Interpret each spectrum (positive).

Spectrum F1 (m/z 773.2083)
91.915, 0.05
119.049, 0.04 C8H7O+
137.060, 0.06 C8H9O2+
145.029, 0.33 C9H5O2+
147.044, 0.56 C9H7O2+
167.070, 0.08 C9H11O3+
177.055, 1.00 C10H9O3+
178.059, 0.04
191.072, 0.04
251.091, 0.08 C13H15O5+
462.096, 0.05
751.988, 0.05
Interpretation: Best ion formula, uncertain: C40H37O16+. tR 296 s.

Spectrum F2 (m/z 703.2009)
119.049, 0.07 C8H7O+
147.044, 1.00 C9H7O2+
148.047, 0.03
149.060, 0.03
153.018, 0.09 C7H5O4+
177.055, 0.24 C10H9O3+
209.080, 0.09 C11H13O4+
262.083, 0.02
315.049, 0.12 C16H11O7+
329.066, 0.15 C17H13O7+
331.081, 0.80 C17H15O7+
332.084, 0.07
373.189, 0.02
Interpretation: Best ion formula, uncertain: C37H35O14+. tR 294 s.

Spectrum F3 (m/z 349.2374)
57.034, 0.30 C3H5O+
67.055, 0.27 C5H7+
79.054, 0.25 C6H7+
81.070, 0.34 C6H9+
83.086, 0.14 C6H11+
91.054, 0.27 C7H7+
93.070, 0.42 C7H9+
95.086, 0.35 C7H11+
105.070, 0.43 C8H9+
107.085, 0.30 C8H11+
109.065, 0.12 C7H9O+
109.101, 0.14 C8H13+
113.060, 0.24 C6H9O2+
117.070, 0.33 C9H9+
119.086, 0.46 C9H11+
121.101, 0.22 C9H13+
131.086, 0.42 C10H11+
133.101, 0.35 C10H13+
145.101, 0.82 C11H13+
147.117, 0.44 C11H15+
149.096, 0.18 C10H13O+
157.101, 0.29 C12H13+
159.117, 1.00 C12H15+
161.133, 0.24 C12H17+
171.117, 0.24 C13H15+
173.132, 0.33 C13H17+
183.117, 0.16 C14H15+
185.133, 0.31 C14H17+
203.143, 0.14 C14H19O+
219.175, 0.35 C15H23O+
229.195, 0.18 C17H25+
239.179, 0.45 C18H23+
257.190, 0.74 C18H25O+ (loss of C3H8O3)
261.146, 0.19
275.200, 0.40 C18H27O2+ (loss of C3H6O2)
349.238, 0.94 C21H33O4+ (precursor)
Interpretation: Tentatively the lipid MG 18:4;O (C21H34O5, [M+H-H2O]+). tR 293 s.

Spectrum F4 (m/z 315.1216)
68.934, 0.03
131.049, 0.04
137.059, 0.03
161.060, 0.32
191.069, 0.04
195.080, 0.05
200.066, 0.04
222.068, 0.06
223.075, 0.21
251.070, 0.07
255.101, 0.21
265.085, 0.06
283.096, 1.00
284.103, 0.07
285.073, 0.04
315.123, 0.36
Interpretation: Neutral losses: CH4O to 283.096, C2H4O2 to 255.101. Candidate ion formulas, none certain: C18H19O5+, score 0.57. The first would be C18H18O5 as [M+H]+. Assuming C18H19O5+: fragments: 283.096 C17H15O4+, 255.101 C16H15O3+, 251.070 C16H11O3+, 223.075 C15H11O2+, 195.080 C14H11O+, 161.060 C10H9O2+. tR 295 s.

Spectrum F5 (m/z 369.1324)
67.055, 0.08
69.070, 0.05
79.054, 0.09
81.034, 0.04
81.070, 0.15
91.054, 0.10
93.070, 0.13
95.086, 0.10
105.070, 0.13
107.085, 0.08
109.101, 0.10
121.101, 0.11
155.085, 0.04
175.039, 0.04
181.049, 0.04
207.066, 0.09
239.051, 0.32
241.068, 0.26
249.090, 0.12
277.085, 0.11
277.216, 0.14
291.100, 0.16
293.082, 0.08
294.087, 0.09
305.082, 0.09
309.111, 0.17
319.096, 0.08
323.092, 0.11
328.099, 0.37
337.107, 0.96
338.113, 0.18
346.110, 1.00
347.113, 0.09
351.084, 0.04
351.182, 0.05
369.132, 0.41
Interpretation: Best ion formula, uncertain: C21H21O6+. This scan alone may not settle the call. tR 290 s.

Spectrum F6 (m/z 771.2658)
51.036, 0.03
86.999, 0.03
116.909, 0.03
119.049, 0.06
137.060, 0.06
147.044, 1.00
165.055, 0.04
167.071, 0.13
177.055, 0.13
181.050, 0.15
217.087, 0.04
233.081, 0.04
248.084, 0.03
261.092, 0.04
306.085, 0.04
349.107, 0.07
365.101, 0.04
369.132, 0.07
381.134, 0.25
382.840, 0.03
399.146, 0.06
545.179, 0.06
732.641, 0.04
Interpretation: Low-mass fragments fit 167.071 C9H11O3+, 137.060 C8H9O2+. tR 292 s.

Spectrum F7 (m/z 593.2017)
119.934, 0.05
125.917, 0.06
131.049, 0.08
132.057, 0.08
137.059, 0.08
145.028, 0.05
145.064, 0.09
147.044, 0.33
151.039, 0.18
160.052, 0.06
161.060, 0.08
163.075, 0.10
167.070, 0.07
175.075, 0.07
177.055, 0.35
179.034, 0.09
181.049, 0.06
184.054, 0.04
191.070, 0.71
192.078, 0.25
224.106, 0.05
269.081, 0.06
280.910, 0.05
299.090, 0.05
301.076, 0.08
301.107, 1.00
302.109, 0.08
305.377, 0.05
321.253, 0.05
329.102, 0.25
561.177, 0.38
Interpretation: Neutral losses: CH4O to 561.177. Candidate ion formulas, none certain: C32H33O11+, score 0.83. The first would be C32H32O11 as [M+H]+. Assuming C32H33O11+: peaks explained: 561.177 C31H29O10+, 329.102 C18H17O6+, 301.107 C17H17O5+, 301.076 C9H17O11+, 269.081 C16H13O4+, 191.070 C11H11O3+, 181.049 C9H9O4+, 179.034 C9H7O4+, 177.055 C10H9O3+, 175.075 C11H11O2+, 167.070 C9H11O3+, 163.075 C10H11O2+, 161.060 C10H9O2+, 151.039 C8H7O3+, 147.044 C9H7O2+, 145.064 C10H9O+, 145.028 C9H5O2+, 137.059 C8H9O2+, 131.049 C9H7O+. tR 294 s.

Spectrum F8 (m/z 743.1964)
91.054, 0.02
119.049, 0.10 C8H7O+
137.060, 0.03
147.044, 1.00 C9H7O2+
148.048, 0.05
221.081, 0.21 C12H13O4+
462.094, 0.12 C25H18O9+•
Interpretation: Best ion formula, uncertain: C39H35O15+. tR 296 s.

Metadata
Source given for the study: C57BL/6N
Instrument: Q Exactive
This injection: time: pre sleep deprivation; method: C18 reverse phase, positive mode, Q Exactive; material: rodent bedding; latitude and longitude as deposited: 42.06 N, 87.67 W; extract: methanol-water (1:1)
Dataset: ONR Primary - Stool
Repository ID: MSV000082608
